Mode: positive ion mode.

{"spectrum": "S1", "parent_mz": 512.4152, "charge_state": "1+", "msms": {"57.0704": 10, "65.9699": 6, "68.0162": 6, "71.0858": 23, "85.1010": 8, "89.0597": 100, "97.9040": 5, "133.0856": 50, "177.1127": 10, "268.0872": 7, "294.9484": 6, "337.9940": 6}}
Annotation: Likely Dodecylheptaglycol, CCCCCCCCCCCCOCCOCCOCCOCCOCCOCCOCCO or a close isomer (C26H54O8, [M+NH4]+). Likely class: Organooxygen compounds. Retention time: 7.0 min.
Structure candidates for C26H54O8 [M+NH4]+, most likely first: Dodecylheptaglycol, CCCCCCCCCCCCOCCOCCOCCOCCOCCOCCOCCO, p=72% | other, p=28%

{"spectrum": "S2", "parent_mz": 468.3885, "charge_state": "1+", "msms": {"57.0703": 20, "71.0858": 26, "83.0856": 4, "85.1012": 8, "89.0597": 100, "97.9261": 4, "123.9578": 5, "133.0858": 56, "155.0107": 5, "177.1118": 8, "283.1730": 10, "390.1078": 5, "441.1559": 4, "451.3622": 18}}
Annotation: Fragments: 71.0858 C5H11+, 57.0703 C4H9+. Tentatively Hexaethylene glycol monododecyl ether, CCCCCCCCCCCCOCCOCCOCCOCCOCCOCCO or a related isomer (C24H50O7, [M+NH4]+). Likely class: Organooxygen compounds. Retention time: 7.0 min.
Structure candidates for C24H50O7 [M+NH4]+, most likely first: Hexaethylene glycol monododecyl ether, CCCCCCCCCCCCOCCOCCOCCOCCOCCOCCO, p=55% | other, p=45%

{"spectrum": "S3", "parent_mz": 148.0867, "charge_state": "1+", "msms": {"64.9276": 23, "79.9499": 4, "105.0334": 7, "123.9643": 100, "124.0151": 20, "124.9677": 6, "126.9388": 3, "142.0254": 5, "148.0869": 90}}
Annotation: Tentative composition C8H10N3+. The call may need more than this one scan. Much of the strong signal is not assigned to this ion. Retention time: 7.0 min.

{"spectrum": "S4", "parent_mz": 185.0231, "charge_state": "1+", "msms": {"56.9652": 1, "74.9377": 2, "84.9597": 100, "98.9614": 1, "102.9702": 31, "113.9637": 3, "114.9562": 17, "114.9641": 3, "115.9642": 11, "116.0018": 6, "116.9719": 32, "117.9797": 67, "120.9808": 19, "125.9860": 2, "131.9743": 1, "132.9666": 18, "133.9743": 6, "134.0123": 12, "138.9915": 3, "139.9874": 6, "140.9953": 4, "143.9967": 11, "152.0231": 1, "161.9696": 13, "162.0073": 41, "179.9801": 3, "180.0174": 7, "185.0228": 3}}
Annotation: Likely inorganic or metal-containing ion. Retention time: 7.0 min.

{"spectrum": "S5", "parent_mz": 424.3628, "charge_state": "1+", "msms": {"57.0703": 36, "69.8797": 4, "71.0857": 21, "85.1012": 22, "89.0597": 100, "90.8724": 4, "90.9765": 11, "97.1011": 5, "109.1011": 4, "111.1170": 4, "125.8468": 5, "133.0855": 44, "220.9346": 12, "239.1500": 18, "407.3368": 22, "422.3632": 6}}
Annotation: Main product ions: 85.1012 C6H13+, 57.0703 C4H9+. Tentatively Laureth-5, CCCCCCCCCCCCOCCOCCOCCOCCOCCO or a related isomer (C22H46O6, [M+NH4]+). Likely class: Organooxygen compounds. Retention time: 7.0 min.
Structure candidates for C22H46O6 [M+NH4]+, most likely first: Laureth-5, CCCCCCCCCCCCOCCOCCOCCOCCOCCO, p=67% | CCCCCC(C)CCCCCOCCOCCOCCOCCOCCO, p=7% | CCCCCCCCC(C)CCOCCOCCOCCOCCOCCO, p=6% | CCCCCCC(C)CCCCOCCOCCOCCOCCOCCO, p=3% | other, p=17%

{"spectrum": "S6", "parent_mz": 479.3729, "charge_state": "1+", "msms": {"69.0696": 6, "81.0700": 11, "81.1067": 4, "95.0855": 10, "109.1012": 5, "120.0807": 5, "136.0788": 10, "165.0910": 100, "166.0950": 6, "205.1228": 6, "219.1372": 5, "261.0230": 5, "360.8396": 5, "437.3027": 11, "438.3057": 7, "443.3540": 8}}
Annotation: Peaks explained: 443.3540 C29H47O3+, 165.0910 C10H13O2+, 95.0855 C7H11+, 81.0700 C6H9+. Tentative composition C29H51O5+. Likely class: Prenol lipids. Retention time: 7.0 min.
Structure candidates for C29H50O5 [M+H]+, most likely first: Cc1c(C)c2c(c(C)c1O)CCC(C)(CCCC(C)CCCC(C)(O)CCC(O)C(C)(C)O)O2, p=30% | Cc1c(C)c2c(c(C)c1O)CCC(C)(CCCC(CO)CCCC(CO)CCCC(C)CO)O2, p=6% | CCC(O)C(O)CCC(C)(O)CCCC(C)CCCC1(C)CCc2c(C)c(O)c(C)c(C)c2O1, p=4% | other, p=60%

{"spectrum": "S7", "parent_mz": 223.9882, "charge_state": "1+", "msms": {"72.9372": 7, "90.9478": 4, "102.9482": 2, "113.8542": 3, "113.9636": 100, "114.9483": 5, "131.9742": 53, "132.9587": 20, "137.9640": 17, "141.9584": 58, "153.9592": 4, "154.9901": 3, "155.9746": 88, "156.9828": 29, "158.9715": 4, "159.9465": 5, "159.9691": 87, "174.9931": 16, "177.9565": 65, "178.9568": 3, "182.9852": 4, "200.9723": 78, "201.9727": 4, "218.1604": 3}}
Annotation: Likely inorganic or metal-containing ion. Retention time: 7.0 min.

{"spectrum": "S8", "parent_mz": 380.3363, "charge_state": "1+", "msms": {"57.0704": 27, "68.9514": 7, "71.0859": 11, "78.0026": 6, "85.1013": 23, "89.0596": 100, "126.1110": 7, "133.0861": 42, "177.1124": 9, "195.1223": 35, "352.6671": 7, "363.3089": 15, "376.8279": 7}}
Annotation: Likely 3,6,9,12-Tetraoxatetracosan-1-ol, CCCCCCCCCCCCOCCOCCOCCOCCO or a close isomer (C20H42O5, [M+NH4]+). Likely class: Organooxygen compounds. Retention time: 7.0 min.
Structure candidates for C20H42O5 [M+NH4]+, most likely first: 3,6,9,12-Tetraoxatetracosan-1-ol, CCCCCCCCCCCCOCCOCCOCCOCCO, p=79% | 2-[2-[2-[2-(5-methylundecoxy)ethoxy]ethoxy]ethoxy]ethanol, CCCCCCC(C)CCCCOCCOCCOCCOCCO, p=5% | other, p=16%

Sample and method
Source: Rattus norvegicus
Mass spectrometer: maXis
Study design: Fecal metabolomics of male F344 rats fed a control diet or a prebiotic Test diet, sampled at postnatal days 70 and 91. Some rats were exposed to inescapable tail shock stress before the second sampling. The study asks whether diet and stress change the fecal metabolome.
Material: feces
Method: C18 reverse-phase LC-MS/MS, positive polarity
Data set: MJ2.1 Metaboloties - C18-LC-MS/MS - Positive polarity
